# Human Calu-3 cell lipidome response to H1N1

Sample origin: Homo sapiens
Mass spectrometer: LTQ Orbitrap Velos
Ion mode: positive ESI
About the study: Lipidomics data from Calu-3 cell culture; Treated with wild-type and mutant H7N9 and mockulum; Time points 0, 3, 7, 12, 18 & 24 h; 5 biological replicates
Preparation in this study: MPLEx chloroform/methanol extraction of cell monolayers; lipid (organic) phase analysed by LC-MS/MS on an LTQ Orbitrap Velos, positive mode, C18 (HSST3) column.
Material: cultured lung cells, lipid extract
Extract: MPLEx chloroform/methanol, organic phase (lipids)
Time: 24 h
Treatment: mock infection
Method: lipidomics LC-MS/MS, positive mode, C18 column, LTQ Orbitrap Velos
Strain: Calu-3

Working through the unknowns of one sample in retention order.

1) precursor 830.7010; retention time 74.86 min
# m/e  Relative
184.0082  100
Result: Tentative composition C48H97NO7P+. A better scan would help confirm this.

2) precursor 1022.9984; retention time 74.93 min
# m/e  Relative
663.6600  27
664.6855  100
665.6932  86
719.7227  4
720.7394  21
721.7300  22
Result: Composition C65H130NO6+; not identified further. What was isolated is the M+2 isotope of that ion.

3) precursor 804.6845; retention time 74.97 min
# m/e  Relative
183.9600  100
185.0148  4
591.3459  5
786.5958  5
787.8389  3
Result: Tentative composition C46H95NO7P+. A better scan would help confirm this.

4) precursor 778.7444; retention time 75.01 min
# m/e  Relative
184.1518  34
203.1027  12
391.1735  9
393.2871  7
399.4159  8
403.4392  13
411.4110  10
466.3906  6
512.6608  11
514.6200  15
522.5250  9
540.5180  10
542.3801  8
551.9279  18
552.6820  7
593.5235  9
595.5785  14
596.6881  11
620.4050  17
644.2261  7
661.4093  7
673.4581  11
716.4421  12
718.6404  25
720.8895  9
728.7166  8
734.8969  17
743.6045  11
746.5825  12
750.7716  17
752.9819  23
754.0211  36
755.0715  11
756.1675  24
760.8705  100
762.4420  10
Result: Tentative composition C53H96NO2+.

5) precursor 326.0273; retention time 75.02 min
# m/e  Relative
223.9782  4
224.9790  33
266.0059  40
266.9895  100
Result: Reads as inorganic or metal-containing ion. A better scan would help confirm this.

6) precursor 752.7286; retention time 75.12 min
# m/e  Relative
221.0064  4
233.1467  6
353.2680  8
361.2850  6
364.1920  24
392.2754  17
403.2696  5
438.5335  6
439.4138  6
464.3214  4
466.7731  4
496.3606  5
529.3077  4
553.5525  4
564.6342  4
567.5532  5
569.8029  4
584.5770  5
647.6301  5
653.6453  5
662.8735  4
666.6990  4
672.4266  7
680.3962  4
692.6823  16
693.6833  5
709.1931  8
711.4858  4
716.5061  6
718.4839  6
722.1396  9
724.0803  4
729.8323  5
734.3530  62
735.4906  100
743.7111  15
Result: Tentative composition C51H94NO2+.

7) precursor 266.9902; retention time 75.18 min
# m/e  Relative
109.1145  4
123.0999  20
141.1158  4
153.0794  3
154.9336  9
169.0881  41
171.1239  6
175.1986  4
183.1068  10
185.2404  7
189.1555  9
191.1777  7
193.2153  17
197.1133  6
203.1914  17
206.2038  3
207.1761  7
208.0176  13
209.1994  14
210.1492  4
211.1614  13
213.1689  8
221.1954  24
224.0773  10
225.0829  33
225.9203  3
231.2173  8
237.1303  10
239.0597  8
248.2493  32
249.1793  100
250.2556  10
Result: Reads as inorganic or metal-containing ion. A better scan would help confirm this.

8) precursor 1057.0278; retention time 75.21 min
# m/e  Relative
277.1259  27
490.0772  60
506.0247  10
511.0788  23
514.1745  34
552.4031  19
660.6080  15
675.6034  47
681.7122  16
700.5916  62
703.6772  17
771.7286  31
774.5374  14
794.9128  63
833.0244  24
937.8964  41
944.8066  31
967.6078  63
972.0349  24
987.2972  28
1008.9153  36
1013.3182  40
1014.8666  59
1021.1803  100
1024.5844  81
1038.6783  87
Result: Tentative composition C69H134NO5+. A better scan would help confirm this.

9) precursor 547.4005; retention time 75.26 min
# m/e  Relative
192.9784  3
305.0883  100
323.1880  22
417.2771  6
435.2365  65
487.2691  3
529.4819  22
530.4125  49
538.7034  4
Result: Composition C33H55O6+; not identified further. A better scan would help confirm this. Much of the strong signal is not assigned to this ion.

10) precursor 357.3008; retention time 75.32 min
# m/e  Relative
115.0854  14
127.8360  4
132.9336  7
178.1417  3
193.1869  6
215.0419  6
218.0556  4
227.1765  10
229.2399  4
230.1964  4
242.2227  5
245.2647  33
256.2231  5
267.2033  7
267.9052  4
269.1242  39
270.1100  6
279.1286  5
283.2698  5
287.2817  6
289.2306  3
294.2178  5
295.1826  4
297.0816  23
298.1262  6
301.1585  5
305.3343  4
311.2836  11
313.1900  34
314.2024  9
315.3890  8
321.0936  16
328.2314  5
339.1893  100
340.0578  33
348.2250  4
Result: Composition C21H41O4+; not identified further. A better scan would help confirm this. Much of the strong signal is not assigned to this ion.

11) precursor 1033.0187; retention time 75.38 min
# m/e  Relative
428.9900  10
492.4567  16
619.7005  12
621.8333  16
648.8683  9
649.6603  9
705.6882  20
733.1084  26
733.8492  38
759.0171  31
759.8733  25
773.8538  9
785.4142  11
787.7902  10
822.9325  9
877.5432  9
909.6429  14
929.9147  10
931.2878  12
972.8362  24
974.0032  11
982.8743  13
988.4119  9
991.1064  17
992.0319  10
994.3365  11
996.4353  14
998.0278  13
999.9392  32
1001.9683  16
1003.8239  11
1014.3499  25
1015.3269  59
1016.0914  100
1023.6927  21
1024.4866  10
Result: Tentative composition C67H132NO5+. What was isolated is the M+2 isotope of that ion.

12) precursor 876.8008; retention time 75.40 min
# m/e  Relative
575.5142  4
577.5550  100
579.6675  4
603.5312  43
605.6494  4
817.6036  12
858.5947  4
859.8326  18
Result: Tentative composition C55H106NO6+.
Annotated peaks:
- m/z 577.5550 C38H73O3+

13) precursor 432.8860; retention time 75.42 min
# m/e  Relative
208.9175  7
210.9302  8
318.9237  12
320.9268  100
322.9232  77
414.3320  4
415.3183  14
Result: Reads as inorganic or metal-containing ion. A better scan would help confirm this.

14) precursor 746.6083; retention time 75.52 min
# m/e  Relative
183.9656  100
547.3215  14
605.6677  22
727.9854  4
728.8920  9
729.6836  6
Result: Tentative composition C42H85NO7P+. A better scan would help confirm this.

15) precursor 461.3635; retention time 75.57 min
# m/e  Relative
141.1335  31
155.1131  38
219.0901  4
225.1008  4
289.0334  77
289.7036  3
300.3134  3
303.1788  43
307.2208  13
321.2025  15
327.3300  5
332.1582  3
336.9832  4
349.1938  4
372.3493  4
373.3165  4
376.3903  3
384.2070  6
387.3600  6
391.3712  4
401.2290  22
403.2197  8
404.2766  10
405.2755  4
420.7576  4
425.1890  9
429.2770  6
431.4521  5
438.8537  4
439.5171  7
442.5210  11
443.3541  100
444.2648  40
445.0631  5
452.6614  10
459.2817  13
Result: Tentative composition C29H49O4+.

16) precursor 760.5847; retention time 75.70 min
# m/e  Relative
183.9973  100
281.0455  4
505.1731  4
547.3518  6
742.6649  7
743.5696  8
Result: Tentative composition C42H83NO8P+. A better scan would help confirm this. Much of the strong signal is not assigned to this ion.
